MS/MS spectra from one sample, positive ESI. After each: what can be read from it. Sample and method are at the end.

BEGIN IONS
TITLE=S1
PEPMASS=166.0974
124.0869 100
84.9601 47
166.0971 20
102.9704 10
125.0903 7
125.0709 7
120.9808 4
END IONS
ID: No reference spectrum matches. No formula scored well. Fragments with one fitting formula: 124.0869 C6H10N3+. It comes off at 2.0 min.

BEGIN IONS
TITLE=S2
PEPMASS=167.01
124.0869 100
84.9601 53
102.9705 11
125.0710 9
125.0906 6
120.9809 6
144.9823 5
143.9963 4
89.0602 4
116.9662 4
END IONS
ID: Likely calcium adduct ion: CaC5H7N2O2+. It comes off at 2.0 min.

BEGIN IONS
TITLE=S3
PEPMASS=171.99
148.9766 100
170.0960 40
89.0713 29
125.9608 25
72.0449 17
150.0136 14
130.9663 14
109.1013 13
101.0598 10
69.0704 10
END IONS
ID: Likely iron adduct ion: FeC2H9N2O2Na+. It comes off at 2.1 min.

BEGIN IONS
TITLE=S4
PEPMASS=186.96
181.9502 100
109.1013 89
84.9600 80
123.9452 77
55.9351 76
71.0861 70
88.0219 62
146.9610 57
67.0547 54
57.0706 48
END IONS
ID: Reads as inorganic or metal-containing ion. It comes off at 2.1 min.

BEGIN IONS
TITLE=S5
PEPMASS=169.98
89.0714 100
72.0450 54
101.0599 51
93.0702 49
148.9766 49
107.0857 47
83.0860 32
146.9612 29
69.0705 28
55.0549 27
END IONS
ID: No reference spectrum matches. No formula scored well. It comes off at 2.1 min.

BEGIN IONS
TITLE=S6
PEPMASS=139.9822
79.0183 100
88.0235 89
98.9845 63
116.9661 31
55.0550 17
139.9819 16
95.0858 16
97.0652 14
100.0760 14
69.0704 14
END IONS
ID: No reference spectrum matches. No formula scored well. It comes off at 2.1 min.

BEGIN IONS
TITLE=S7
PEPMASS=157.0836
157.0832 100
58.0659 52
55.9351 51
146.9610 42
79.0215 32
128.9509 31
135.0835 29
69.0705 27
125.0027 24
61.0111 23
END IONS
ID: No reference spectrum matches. No formula scored well. It comes off at 2.1 min.

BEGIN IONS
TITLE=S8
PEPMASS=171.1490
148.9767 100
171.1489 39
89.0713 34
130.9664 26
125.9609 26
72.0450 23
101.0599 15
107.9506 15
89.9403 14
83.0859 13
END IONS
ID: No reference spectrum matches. No formula scored well. Fragments with one fitting formula: 89.0713 C3H9N2O+, 83.0859 C6H11+, 72.0450 C3H6NO+. It comes off at 2.1 min.

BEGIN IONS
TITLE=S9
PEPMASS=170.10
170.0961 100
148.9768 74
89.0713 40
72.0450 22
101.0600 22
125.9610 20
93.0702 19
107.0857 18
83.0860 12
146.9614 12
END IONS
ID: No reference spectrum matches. No formula scored well. Fragments with one fitting formula: 107.0857 C8H11+, 93.0702 C7H9+, 89.0713 C3H9N2O+, 83.0860 C6H11+. It comes off at 2.1 min.

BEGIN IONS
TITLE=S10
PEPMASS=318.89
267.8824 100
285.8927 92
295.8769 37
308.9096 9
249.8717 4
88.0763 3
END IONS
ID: Reads as inorganic or metal-containing ion. It comes off at 2.1 min.

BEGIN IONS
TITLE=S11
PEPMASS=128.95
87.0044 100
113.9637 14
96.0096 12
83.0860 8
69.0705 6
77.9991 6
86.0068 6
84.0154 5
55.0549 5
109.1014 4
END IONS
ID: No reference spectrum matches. No formula scored well. It comes off at 2.1 min.

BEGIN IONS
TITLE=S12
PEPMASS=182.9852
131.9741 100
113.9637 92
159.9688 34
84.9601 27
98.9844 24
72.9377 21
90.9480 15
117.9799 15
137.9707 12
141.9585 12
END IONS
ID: Reads as inorganic or metal-containing ion. It comes off at 2.1 min.

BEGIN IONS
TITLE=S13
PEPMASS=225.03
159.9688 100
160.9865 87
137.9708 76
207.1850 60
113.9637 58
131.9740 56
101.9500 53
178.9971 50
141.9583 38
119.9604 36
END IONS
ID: Reads as inorganic or metal-containing ion. This scan alone may not settle the call. It comes off at 2.2 min.

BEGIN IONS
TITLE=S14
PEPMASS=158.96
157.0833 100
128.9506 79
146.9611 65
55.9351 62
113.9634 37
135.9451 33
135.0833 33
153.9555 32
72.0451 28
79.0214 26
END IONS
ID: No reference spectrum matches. No formula scored well. It comes off at 2.2 min.

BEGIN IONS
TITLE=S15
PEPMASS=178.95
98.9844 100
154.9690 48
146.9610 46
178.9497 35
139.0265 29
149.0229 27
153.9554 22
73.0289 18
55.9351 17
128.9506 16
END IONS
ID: Reads as inorganic or metal-containing ion. It comes off at 2.2 min.

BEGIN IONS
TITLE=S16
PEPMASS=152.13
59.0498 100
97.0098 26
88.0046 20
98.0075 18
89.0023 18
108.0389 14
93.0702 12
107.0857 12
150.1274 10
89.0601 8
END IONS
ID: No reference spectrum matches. No formula scored well. Fragments with one fitting formula: 107.0857 C8H11+, 93.0702 C7H9+. It comes off at 2.2 min.

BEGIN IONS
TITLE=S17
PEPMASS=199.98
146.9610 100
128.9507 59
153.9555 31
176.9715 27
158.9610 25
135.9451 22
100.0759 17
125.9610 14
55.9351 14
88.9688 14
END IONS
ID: Reads as inorganic or metal-containing ion. It comes off at 2.2 min.

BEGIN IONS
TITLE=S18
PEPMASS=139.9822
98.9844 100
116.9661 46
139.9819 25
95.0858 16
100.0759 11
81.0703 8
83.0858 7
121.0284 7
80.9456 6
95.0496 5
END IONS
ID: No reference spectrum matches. No formula scored well. It comes off at 2.2 min.

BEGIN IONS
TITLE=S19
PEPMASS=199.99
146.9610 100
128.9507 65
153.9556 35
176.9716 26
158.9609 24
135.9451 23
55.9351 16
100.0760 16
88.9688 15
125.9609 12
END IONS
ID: Reads as inorganic or metal-containing ion. It comes off at 2.2 min.

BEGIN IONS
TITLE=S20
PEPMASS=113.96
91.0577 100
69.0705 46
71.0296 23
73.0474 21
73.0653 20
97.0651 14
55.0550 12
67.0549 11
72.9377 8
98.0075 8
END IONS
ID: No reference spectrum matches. No formula scored well. It comes off at 2.2 min.

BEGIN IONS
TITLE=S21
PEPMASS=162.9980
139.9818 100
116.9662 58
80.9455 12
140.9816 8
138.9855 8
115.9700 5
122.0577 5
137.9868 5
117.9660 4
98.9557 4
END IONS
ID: Reads as inorganic or metal-containing ion. It comes off at 2.2 min.

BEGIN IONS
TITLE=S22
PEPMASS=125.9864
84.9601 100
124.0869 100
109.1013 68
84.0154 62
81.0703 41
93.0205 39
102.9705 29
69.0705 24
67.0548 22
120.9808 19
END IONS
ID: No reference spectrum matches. No formula scored well. It comes off at 2.3 min.

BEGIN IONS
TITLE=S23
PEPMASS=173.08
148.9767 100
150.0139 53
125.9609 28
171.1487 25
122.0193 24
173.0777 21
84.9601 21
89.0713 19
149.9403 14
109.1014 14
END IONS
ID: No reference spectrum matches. No formula scored well. It comes off at 2.3 min.

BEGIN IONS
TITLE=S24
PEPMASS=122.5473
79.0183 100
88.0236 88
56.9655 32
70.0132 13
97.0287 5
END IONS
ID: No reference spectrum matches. No formula scored well. It comes off at 2.3 min.

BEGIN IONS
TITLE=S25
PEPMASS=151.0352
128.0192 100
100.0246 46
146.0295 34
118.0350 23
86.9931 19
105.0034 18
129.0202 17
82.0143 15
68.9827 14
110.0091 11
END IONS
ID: Likely magnesium adduct ion: MgC5H7N2O2+. It comes off at 2.3 min.

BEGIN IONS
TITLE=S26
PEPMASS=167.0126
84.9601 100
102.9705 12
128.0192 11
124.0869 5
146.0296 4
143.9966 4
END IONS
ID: Reads as inorganic or metal-containing ion. It comes off at 2.3 min.

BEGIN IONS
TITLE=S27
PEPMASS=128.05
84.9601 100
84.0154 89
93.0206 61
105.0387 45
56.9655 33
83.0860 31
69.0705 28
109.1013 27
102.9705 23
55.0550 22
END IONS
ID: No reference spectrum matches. No formula scored well. It comes off at 2.3 min.

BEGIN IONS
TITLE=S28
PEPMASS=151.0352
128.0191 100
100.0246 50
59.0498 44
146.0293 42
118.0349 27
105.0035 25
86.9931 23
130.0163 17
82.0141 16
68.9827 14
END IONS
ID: Likely magnesium adduct ion: MgC5H7N2O2+. This scan alone may not settle the call. It comes off at 2.3 min.

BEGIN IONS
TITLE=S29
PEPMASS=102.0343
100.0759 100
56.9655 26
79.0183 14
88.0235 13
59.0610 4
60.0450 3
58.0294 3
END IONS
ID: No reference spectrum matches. No formula scored well. It comes off at 2.4 min.

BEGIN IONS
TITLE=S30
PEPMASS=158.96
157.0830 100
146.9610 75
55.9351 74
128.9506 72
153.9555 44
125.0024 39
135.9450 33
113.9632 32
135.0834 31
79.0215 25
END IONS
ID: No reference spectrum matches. No formula scored well. It comes off at 2.4 min.

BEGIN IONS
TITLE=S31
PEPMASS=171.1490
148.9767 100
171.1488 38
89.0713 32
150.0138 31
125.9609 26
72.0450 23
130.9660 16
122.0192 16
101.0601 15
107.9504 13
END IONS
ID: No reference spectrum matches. No formula scored well. Fragments with one fitting formula: 89.0713 C3H9N2O+, 72.0450 C3H6NO+. It comes off at 2.4 min.

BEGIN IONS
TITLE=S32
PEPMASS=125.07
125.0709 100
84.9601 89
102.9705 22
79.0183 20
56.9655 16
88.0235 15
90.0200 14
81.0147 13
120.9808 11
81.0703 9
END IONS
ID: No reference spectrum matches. No formula scored well. Fragments with one fitting formula: 81.0703 C6H9+, 79.0183 C5H3O+. It comes off at 2.4 min.

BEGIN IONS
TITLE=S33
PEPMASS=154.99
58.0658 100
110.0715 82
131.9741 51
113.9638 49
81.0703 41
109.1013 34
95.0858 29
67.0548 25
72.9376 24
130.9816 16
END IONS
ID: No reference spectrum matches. No formula scored well. It comes off at 2.4 min.

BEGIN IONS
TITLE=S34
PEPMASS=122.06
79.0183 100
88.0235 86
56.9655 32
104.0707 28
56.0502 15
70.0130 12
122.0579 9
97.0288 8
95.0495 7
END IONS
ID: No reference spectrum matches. No formula scored well. Fragments with one fitting formula: 95.0495 C6H7O+, 79.0183 C5H3O+, 56.0502 C3H6N+. It comes off at 2.4 min.

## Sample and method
Organism: Streptomyces griseoflavus
MS platform: Q Exactive
Preparation in this study: LC-purified hormaomycin analysed on a Q Exactive mass spectrometer.
Method: Q Exactive
Run type: standard
Material: hormaomycin (LC purified)
Strain: W384
Dataset: hormaomycin (Streptomyces griseoflavus W384)
